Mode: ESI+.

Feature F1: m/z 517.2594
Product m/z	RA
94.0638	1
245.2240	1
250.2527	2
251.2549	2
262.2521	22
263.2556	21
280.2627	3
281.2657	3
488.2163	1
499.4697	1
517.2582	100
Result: Tentative composition C33H33N4O2+. A better scan would help confirm this. Retention 12.9 min.

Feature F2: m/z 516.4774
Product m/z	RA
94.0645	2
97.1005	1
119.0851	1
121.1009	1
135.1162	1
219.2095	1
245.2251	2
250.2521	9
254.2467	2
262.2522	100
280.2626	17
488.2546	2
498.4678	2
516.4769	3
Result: A weak lead: Cer 34:3;O2, C34H63NO3, [M+H-H2O]+. Retention 12.9 min.
Peaks: 516.4769 = C34H62NO2+ precursor; 280.2626 = C18H34NO+; 262.2522 = C18H32N+; 250.2521 = C17H32N+

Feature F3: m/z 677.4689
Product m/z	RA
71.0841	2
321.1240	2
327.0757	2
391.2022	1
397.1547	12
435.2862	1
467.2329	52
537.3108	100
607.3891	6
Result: Tentative composition C43H66O4P+. Retention 13.0 min.
Peaks: 607.3891 = C38H56O4P+ (C5H10 lost); 537.3108 = C33H46O4P+; 467.2329 = C28H36O4P+; 397.1547 = C23H26O4P+
Structure candidates for C43H65O4P [M+H]+, most likely first: CCC(C)(C)c1ccc(OP(=O)(Oc2ccc(C(C)(C)CC)cc2C(C)(C)CC)Oc2ccc(C(C)(C)CC)cc2C(C)(C)CC)cc1 (in silico) 17%; none of these 83%

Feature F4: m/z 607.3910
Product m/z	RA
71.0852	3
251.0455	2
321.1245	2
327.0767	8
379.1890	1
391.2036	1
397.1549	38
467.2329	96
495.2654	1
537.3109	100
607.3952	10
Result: C38H56O4P+; most likely C38H55O4P as [M+H]+. No structure assigned. Retention 13.1 min.
Peaks: 607.3952 = C38H56O4P+ precursor; 537.3109 = C33H46O4P+ (C5H10 lost); 467.2329 = C28H36O4P+; 397.1549 = C23H26O4P+; 327.0767 = C18H16O4P+
Structure candidates for C38H55O4P [M+H]+, most likely first: CCC(C)(C)c1ccc(OP(=O)(Oc2ccccc2)Oc2ccc(C(C)(C)CC)cc2C(C)(C)CC)c(C(C)(C)CC)c1 (in silico) 10%; CCC(C)(C)c1ccc(OP(=O)(Oc2ccc(C(C)(C)CC)cc2)Oc2ccc(C(C)(C)CC)cc2C(C)(C)CC)cc1 (in silico) 6%; none of these 84%

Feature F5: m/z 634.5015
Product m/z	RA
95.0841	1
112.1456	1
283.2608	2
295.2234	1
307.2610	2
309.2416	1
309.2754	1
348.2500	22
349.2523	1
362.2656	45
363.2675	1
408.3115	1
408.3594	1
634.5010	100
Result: C36H69NNaO6+; most likely C36H69NO6 as [M+Na]+. No structure assigned. A better scan would help confirm this. Retention 13.3 min.
Peaks: 634.5010 = C36H69NNaO6+ precursor; 362.2656 = C20H37NNaO3+; 348.2500 = C19H35NNaO3+
Structure candidates for C36H69NO6 [M+Na]+, most likely first: CC(C)CCCCCCCCCCCC(O)CC(=O)OC(CCCCCCCCCCCC(C)C)CC(=O)NCC(=O)O 36%; none of these 64%

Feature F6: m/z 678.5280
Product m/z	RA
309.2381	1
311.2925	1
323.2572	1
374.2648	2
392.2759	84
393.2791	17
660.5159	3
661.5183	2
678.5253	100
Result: C38H73NNaO7+; most likely C38H73NO7 as [M+Na]+. No structure assigned. Retention 13.5 min.
Peaks: 678.5253 = C38H73NNaO7+ precursor; 392.2759 = C21H39NNaO4+

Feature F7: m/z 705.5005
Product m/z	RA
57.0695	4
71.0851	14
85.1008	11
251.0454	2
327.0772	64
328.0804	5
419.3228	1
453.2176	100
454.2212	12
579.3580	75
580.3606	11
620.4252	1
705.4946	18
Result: Tentative composition C45H70O4P+. Retention 13.5 min.
Peaks: 705.4946 = C45H70O4P+ precursor; 579.3580 = C36H52O4P+; 453.2176 = C27H34O4P+; 327.0772 = C18H16O4P+; 85.1008 = C6H13+; 71.0851 = C5H11+
Structure candidates for C45H69O4P [M+H]+, most likely first: tris(2-nonylphenyl) phosphate, CCCCCCCCCc1ccccc1OP(=O)(Oc1ccccc1CCCCCCCCC)Oc1ccccc1CCCCCCCCC 9%; tris[2-(7-methyloctyl)phenyl] phosphate, CC(C)CCCCCCc1ccccc1OP(=O)(Oc1ccccc1CCCCCCC(C)C)Oc1ccccc1CCCCCCC(C)C 7%; tris(4-nonylphenyl) phosphate, CCCCCCCCCc1ccc(OP(=O)(Oc2ccc(CCCCCCCCC)cc2)Oc2ccc(CCCCCCCCC)cc2)cc1 7%; CCCCCCC(C)(C)c1ccc(OP(=O)(Oc2ccc(C(C)(C)CCCCCC)cc2)Oc2ccc(C(C)(C)CCCCCC)cc2)cc1 (in silico) 4%; none of these 73%

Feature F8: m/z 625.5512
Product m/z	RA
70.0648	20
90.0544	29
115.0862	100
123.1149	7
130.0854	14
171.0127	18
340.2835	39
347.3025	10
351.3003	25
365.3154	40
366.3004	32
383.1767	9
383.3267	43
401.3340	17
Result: C37H73N2O5+; most likely C37H72N2O5 as [M+H]+. No structure assigned. Likely class: Carboxylic acids and derivatives. Retention 13.6 min.
Peaks: 365.3154 = C22H41N2O2+; 351.3003 = C21H39N2O2+; 340.2835 = C20H38NO3+; 130.0854 = C6H12NO2+; 115.0862 = C5H11N2O+; 90.0544 = C3H8NO2+; 70.0648 = C4H8N+
Structure candidates for C37H72N2O5 [M+H]+, most likely first: Ornithine-containing lipid, CC(C)CCCCCCCCCCCC(=O)OC(CCCCCCCCCCCC(C)C)CC(=O)NC(CCCN)C(=O)O 7%; CCCCCCCCCCCCCCCC(=O)OC(CCCCCCCC)CCCCCCC(=O)NC(CCCN)C(=O)O 4%; none of these 89%

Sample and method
Source given for the study: environmental samples
Mass spectrometer: LTQ Orbitrap Elite
Extract: PPL solid-phase extraction
Setting: surf zone
Method: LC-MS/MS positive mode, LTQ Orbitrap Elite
Latitude and longitude as deposited: 32.54 N, 117.13 W
Site: Border Field
Material: seawater or river water
Data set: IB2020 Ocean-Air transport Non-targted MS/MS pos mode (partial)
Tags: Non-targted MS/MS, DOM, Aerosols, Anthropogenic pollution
